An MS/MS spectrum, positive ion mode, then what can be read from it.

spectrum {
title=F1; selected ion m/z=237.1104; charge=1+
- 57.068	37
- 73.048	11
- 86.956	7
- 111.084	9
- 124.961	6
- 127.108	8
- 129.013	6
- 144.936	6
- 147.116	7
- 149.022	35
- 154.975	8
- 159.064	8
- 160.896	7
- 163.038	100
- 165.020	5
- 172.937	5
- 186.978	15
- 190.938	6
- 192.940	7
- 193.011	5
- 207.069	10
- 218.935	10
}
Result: Ranked ion formulas (unconfirmed): C13H17O4+ (score 0.12, explains 43%). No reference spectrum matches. Observed at 13.7 min.

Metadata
MS platform: 6545 Q-TOF LC/MS
Study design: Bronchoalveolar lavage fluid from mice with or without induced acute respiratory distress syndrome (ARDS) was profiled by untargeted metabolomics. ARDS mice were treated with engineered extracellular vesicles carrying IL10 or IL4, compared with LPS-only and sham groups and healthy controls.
This injection: run type: blank
Project: Metadata upload MSV000089900 -GNPS - Untargeted metabolomics of mice BALF (treatment of ARDS with engineered EVs) (POSITIVE mode)
